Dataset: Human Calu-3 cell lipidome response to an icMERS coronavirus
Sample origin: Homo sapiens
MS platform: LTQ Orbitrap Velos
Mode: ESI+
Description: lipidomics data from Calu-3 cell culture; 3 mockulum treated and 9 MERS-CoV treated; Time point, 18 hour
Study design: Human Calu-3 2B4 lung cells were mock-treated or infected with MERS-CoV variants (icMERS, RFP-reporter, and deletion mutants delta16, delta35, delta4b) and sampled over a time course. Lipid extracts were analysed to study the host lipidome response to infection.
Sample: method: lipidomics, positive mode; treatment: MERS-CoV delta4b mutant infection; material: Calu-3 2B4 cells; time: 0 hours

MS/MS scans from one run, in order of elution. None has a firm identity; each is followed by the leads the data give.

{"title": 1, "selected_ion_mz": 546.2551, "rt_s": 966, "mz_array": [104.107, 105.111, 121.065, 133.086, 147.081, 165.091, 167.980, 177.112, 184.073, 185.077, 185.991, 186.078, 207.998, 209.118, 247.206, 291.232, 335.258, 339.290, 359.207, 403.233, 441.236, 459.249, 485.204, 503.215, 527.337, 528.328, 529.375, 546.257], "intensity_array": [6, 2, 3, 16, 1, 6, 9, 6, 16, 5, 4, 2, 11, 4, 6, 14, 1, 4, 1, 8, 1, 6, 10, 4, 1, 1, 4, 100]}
Small ions: 165.091 C10H13O2+, 133.086 C6H13O3+, 121.065 C8H9O+, 104.107 C5H14NO+. No formula scored well. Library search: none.

{"title": 2, "selected_ion_mz": 339.2890, "charge": "1+", "rt_s": 970, "mz_array": [93.070, 95.085, 97.101, 107.085, 109.101, 111.080, 111.117, 121.101, 123.117, 125.096, 135.117, 137.132, 139.112, 149.096, 149.133, 151.148, 153.128, 163.148, 165.164, 167.143, 177.164, 217.123, 247.242, 265.253, 283.146, 303.268, 321.279, 339.289], "intensity_array": [2, 11, 9, 3, 10, 2, 5, 11, 5, 2, 10, 2, 2, 3, 7, 5, 2, 3, 2, 2, 2, 3, 4, 6, 14, 2, 9, 100], "assignment": ["C7H9+", "C7H11+", "C7H13+", "C8H11+", "C8H13+", "C7H11O+", "C8H15+", "C9H13+", "C9H15+", "C8H13O+", "C10H15+", "C10H17+", "C9H15O+", "C10H13O+", "C11H17+", "C11H19+", "C10H17O+", "C12H19+", "C12H21+", "C11H19O+", "C13H21+", "", "C18H31+", "C18H33O+", "", "C21H35O+", "C21H37O2+", "C21H39O3+ precursor"]}
The ion is C21H39O3+. Estimated probability 1.00.

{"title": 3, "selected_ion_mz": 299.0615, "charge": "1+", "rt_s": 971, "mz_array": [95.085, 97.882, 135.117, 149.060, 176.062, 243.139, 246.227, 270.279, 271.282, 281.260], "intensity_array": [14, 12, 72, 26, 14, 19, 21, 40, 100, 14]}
Small ions: 95.085 C7H11+. No formula scored well. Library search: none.

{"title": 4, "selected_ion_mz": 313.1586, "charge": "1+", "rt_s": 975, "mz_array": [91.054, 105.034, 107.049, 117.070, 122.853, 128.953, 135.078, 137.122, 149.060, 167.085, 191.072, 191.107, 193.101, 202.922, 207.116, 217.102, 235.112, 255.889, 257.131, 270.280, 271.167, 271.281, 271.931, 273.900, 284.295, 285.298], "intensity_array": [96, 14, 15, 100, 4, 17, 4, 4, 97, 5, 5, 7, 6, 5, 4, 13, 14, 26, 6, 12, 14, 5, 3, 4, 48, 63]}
Ion formula probably C23H21O+. This spectrum alone may not be enough to confirm it.

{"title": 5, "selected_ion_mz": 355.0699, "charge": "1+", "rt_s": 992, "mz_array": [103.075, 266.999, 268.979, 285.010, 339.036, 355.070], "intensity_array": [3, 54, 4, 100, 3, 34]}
Reads as siloxane background ion. Estimated probability 0.95.

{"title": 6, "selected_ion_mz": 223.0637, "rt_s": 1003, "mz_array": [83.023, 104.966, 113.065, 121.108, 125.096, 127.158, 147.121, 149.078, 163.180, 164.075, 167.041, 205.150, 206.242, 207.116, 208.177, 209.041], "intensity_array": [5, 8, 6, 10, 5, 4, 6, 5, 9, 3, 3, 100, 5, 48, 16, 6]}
Reads as siloxane background ion. A better scan would help confirm this. Estimated probability 0.93.

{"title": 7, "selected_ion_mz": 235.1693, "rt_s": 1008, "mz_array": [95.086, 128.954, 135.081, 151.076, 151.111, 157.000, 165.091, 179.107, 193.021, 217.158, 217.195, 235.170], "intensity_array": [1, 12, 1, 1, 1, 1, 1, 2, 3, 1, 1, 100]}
Likely formula C15H22O2 ([M+H]+, ion C15H23O2+).

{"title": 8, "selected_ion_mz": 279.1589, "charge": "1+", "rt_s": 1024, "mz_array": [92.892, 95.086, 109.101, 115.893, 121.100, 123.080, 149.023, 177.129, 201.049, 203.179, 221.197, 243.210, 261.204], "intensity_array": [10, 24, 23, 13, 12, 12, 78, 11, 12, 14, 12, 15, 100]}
Likely formula C16H22O4 ([M+H]+, ion C16H23O4+).

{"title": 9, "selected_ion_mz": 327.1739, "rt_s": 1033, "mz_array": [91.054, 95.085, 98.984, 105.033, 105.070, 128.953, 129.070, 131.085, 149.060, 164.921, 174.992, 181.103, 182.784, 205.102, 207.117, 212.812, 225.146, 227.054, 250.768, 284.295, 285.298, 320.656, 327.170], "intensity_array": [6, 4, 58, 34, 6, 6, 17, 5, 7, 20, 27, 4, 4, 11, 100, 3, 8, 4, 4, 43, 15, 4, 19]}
Ion formula probably C24H23O+.

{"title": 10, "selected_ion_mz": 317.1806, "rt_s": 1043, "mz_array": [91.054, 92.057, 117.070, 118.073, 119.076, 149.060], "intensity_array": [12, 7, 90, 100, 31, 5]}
Small ions: 117.070 C9H9+, 91.054 C7H7+. No formula scored well. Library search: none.

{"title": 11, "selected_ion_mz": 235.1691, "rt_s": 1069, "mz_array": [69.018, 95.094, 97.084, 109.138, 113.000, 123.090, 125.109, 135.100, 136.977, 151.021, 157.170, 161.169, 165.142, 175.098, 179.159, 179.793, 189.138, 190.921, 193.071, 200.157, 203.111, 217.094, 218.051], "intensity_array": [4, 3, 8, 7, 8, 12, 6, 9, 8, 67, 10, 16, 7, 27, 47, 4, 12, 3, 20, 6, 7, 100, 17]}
Ion formula probably C15H23O2+. A better scan would help confirm this. Some main peaks are unassigned, so the spectrum may be mixed.

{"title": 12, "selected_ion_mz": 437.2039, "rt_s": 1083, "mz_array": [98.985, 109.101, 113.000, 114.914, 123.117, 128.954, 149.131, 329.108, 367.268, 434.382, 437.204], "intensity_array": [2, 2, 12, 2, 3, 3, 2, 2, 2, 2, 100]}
Small ions: 123.117 C9H15+, 109.101 C8H13+. No formula scored well. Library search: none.

{"title": 13, "selected_ion_mz": 518.3216, "charge": "1+", "rt_s": 1085, "mz_array": [104.107, 146.982, 313.273, 459.248, 518.321], "intensity_array": [5, 95, 68, 100, 18], "assignment": ["C5H14NO+", "C2H5NaO4P+", "C19H37O3+", "C21H41NaO7P+", "C24H50NNaO7P+ precursor"]}
Tentatively the lipid LPC 16:0 (C24H50NO7P, [M+Na]+). Estimated probability 0.64.

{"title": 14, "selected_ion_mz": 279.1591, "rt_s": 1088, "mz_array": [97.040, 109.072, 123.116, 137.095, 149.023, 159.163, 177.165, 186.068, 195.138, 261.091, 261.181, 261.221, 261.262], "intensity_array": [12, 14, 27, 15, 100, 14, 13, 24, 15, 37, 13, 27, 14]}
Likely formula C16H22O4 ([M+H]+, ion C16H23O4+).

{"title": 15, "selected_ion_mz": 459.2473, "charge": "1+", "rt_s": 1114, "mz_array": [146.982, 313.274, 403.203, 415.223, 459.248], "intensity_array": [27, 22, 2, 3, 100], "assignment": ["C2H5NaO4P+", "C19H37O3+", "", "", "C21H41NaO7P+ precursor"]}
Tentatively C=COP(=O)(O)OCC(O)COC(=O)CCCCCCCCCCCCCCC or a related isomer (C21H41O7P, [M+Na]+). Class: Glycerophospholipids. Estimated probability 0.50.
Candidates for C21H41O7P [M+Na]+, with the chance of each: C=COP(=O)(O)OCC(O)COC(=O)CCCCCCCCCCCCCCC 0.25; CCCCCCCCCCCCCCCC(=O)OCC(O)COP1(=O)OCCO1 (in silico) 0.10; not listed 0.65

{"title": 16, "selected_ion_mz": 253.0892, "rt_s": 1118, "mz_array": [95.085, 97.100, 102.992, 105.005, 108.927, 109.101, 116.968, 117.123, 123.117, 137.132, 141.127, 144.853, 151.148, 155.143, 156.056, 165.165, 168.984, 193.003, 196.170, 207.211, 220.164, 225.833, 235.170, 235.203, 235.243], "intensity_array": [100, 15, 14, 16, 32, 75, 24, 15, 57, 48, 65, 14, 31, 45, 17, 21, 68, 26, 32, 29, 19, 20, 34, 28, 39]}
Small ions: 123.117 C9H15+, 109.101 C8H13+, 97.100 C7H13+, 95.085 C7H11+. No formula scored well. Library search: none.

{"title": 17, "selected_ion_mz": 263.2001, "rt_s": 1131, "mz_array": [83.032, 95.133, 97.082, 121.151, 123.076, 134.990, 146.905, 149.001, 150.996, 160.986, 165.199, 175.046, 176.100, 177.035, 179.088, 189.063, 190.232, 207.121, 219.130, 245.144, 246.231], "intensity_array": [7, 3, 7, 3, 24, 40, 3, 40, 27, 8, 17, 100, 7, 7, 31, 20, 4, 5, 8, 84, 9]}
The ion is C17H27O2+. A better scan would help confirm this. Some main peaks are unassigned, so the spectrum may be mixed.

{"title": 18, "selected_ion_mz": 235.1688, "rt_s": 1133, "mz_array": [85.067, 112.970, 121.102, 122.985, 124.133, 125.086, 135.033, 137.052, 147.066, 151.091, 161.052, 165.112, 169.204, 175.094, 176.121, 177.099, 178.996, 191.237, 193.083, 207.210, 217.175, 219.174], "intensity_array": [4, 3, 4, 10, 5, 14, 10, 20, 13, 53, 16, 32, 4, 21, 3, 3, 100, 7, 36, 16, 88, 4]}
The ion is C15H23O2+. A better scan would help confirm this. Some main peaks are unassigned, so the spectrum may be mixed.

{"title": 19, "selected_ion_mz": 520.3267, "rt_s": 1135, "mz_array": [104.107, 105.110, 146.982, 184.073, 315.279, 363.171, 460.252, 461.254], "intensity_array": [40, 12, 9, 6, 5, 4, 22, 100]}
Ion formula probably C24H50NNaO7P+. The selected precursor is its M+2 isotope peak.
